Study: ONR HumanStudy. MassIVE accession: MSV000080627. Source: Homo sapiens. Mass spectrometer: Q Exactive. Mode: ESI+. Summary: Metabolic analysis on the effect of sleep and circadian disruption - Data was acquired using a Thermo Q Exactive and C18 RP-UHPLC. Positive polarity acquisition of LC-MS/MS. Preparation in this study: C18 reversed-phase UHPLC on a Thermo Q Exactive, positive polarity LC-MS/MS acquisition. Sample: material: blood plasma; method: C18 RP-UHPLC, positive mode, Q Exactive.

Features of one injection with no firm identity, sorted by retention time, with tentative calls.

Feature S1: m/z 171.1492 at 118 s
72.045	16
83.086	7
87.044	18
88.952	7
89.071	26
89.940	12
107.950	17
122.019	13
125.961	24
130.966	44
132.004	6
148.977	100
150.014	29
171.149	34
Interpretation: Tentative composition C9H19N2O+. This scan alone may not settle the call. Much of the strong signal is not assigned to this ion.

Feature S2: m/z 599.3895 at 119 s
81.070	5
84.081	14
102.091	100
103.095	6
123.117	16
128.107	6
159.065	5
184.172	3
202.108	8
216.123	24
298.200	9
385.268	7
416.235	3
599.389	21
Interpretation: Fragments with one fitting formula: 123.117 C9H15+, 84.081 C5H10N+, 81.070 C6H9+.

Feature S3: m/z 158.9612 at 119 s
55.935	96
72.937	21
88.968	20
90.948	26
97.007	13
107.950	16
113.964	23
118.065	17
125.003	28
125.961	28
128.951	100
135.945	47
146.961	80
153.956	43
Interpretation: Reads as inorganic or metal-containing ion. (p = 0.80)

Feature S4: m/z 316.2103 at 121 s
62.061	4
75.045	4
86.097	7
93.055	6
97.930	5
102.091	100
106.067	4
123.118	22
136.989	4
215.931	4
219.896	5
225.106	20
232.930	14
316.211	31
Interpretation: Ion C16H30NO5+, likely [M+H]+ of C16H29NO5; structure open. This scan alone may not settle the call. (p = 0.83).
Assigned peaks: 316.211: precursor | 102.091: C5H12NO+ | 93.055: C3H9O3+ | 86.097: C5H12N+ | 75.045: C3H7O2+ | 62.061: C2H8NO+

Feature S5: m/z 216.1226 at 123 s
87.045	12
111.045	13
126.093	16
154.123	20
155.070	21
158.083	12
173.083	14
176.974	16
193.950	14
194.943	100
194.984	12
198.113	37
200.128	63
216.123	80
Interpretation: Tentative composition C10H18NO4+. This scan alone may not settle the call.

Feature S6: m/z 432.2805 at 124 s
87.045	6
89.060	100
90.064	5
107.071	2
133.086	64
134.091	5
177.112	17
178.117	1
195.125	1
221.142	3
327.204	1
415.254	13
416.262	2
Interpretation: Likely Nonaethylene glycol, OCCOCCOCCOCCOCCOCCOCCOCCOCCO (C18H38O10, [M+NH4]+). (p = 0.88).
Assigned peaks: 415.254: C18H39O10+ (loss of NH3) | 177.112: C8H17O4+ (*CCOCCOCCOCCO) | 133.086: C6H13O3+ (*CCOCCOCCO) | 89.060: C4H9O2+ (*CCOCCO) | 87.045: C4H7O2+
Ranked candidates for C18H38O10 [M+NH4]+: Nonaethylene glycol, OCCOCCOCCOCCOCCOCCOCCOCCOCCO 88% | other 12%

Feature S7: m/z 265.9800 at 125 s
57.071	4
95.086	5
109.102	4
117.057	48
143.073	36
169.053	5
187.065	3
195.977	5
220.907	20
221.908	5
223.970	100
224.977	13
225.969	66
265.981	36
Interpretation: Tentative composition C11H9BrNO2+. (p = 0.63).
Assigned peaks: 265.981: precursor | 224.977: C9H8BrNO+• | 223.970: C9H7BrNO+ (loss of C2H2O) | 143.073: C10H9N+• | 117.057: C8H7N+•

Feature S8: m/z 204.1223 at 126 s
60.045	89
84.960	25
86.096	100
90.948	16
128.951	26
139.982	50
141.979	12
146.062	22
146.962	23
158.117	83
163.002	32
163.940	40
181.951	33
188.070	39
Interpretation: Tentative composition C9H18NO4+. This ion alone may not settle the call. Much of the strong signal is not assigned to this ion.

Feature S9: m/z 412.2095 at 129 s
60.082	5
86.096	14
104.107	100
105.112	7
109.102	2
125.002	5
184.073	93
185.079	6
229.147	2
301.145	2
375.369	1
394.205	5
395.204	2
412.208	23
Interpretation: Tentatively the lipid LPC 9:1;O (C17H34NO8P, [M+H]+). (p = 0.75).
Assigned peaks: 412.208: precursor | 184.073: C5H15NO4P+ | 104.107: C5H14NO+ | 86.096: C5H12N+ | 60.082: C3H10N+

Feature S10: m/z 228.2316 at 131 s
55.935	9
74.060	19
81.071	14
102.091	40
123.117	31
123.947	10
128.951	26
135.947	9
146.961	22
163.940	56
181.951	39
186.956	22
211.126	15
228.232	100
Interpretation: Tentative composition C14H30NO+. This scan alone may not settle the call.

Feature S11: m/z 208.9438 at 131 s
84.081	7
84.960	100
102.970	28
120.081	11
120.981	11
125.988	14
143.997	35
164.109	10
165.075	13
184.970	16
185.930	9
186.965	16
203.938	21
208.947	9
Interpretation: Reads as inorganic or metal-containing ion. (p = 0.80)

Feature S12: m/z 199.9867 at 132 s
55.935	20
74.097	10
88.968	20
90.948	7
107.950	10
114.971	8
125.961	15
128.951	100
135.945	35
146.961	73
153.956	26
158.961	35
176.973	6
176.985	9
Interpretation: Reads as inorganic or metal-containing ion. (p = 0.80)

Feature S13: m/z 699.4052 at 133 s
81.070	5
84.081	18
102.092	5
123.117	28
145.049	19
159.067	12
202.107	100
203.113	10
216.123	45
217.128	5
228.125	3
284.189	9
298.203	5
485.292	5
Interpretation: Fragments with one fitting formula: 123.117 C9H15+, 102.092 C5H12NO+, 84.081 C5H10N+. Possible markers: 84.081 (lysine or pipecolate immonium).

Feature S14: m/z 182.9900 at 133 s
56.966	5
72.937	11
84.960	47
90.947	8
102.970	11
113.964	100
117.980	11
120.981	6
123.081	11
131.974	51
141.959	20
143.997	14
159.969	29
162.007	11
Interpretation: Reads as inorganic or metal-containing ion. (p = 0.80)

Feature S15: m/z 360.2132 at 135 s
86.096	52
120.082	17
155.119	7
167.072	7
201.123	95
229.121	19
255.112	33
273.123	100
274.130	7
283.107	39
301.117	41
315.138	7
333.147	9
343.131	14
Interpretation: The ion is C16H30N3O6+. This scan alone may not settle the call.

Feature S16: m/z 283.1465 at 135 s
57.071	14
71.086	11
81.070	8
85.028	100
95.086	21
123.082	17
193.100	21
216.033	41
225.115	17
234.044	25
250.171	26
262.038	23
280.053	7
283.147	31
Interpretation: Fragments with one fitting formula: 95.086 C7H11+, 85.028 C4H5O2+, 81.070 C6H9+, 71.086 C5H11+, 57.071 C4H9+.

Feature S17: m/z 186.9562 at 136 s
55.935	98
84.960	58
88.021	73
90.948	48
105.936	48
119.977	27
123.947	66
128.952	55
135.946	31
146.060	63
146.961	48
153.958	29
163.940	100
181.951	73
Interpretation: Reads as inorganic or metal-containing ion. (p = 0.80)

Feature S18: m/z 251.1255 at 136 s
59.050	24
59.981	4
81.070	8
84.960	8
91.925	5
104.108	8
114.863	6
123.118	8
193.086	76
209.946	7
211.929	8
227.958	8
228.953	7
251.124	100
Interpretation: Tentative composition C12H20NaO4+.

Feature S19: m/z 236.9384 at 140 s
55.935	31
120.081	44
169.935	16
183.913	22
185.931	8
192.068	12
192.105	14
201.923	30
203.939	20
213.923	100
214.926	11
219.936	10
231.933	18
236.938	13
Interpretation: Reads as inorganic or metal-containing ion. (p = 0.80)

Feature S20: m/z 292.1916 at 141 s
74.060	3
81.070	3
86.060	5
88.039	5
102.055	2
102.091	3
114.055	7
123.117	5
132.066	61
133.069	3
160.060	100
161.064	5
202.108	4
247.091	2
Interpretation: Fragments with one fitting formula: 132.066 C5H10NO3+, 114.055 C5H8NO2+, 88.039 C3H6NO2+, 86.060 C4H8NO+.

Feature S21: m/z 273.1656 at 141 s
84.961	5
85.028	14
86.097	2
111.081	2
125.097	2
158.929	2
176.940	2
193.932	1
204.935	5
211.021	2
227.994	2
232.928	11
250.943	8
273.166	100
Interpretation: Reads as inorganic or metal-containing ion. This scan alone may not settle the call. (p = 0.73)

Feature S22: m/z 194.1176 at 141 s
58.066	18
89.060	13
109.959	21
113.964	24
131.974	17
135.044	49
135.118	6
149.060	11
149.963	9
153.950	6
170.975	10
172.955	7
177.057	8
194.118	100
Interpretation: The ion is C11H16NO2+.

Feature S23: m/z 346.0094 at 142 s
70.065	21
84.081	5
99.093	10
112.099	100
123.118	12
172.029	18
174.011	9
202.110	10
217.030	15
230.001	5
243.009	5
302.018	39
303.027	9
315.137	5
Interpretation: Probably not a sample metabolite as such: iron adduct ion, FeC10H14N2O8+. This scan alone may not settle the call. (p = 0.69)

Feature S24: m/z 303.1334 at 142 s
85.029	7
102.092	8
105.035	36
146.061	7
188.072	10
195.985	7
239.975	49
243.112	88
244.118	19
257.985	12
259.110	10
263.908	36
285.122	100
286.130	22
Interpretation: Tentative composition C16H19N2O4+. The call may need more than this one scan. (p = 0.51).
Assigned peaks: 286.130: C16H18N2O3+• | 285.122: C16H17N2O3+ (loss of H2O) | 243.112: C14H15N2O2+ (loss of C2H4O2) | 105.035: C7H5O+ (loss of C9H14N2O3) | 102.092: C5H12NO+ | 85.029: C4H5O2+

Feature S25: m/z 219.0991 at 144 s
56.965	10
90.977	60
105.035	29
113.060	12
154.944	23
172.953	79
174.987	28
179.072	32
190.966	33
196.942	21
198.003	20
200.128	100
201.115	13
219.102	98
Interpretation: Fragments with one fitting formula: 113.060 C6H9O2+.

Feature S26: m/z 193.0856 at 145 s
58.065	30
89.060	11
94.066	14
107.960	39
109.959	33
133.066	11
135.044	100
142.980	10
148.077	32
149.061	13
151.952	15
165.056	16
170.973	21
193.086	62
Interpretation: The ion is C11H13O3+. May be an in-source fragment. Much of the strong signal is not assigned to this ion.

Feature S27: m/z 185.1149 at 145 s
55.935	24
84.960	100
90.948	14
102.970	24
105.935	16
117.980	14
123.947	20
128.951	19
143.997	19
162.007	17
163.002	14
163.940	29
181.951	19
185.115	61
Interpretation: Tentative composition C8H18NaO3+. This ion alone may not settle the call. Much of the strong signal is not assigned to this ion.

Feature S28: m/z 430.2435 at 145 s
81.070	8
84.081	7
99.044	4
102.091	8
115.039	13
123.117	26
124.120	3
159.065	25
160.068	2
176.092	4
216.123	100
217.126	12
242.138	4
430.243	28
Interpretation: Likely COC(=O)CCC(=O)OCCN1C(C)(C)CC(OC(=O)CCC(=O)OC)CC1(C)C (C21H35NO8, [M+H]+). (p = 0.78).
Assigned peaks: 430.243: precursor | 216.123: C10H18NO4+ | 176.092: C7H14NO4+ | 159.065: C7H11O4+ (*CCOC(=O)CCC(=O)OC) | 123.117: C9H15+ | 115.039: C5H7O3+ (*C(=O)CCC(=O)OC) | 102.091: C5H12NO+ | 99.044: C5H7O2+ | 84.081: C5H10N+ tetrahydropyridinium (piperidine type) | 81.070: C6H9+
Ranked candidates for C21H35NO8 [M+H]+: COC(=O)CCC(=O)OCCN1C(C)(C)CC(OC(=O)CCC(=O)OC)CC1(C)C 78% | other 22%

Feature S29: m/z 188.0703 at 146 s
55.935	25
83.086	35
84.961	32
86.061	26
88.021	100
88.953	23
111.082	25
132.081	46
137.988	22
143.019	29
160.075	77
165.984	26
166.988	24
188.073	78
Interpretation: Neutral losses: CO to 160.075. Fragments with one fitting formula: 132.081 C9H10N+, 86.061 C4H8NO+.
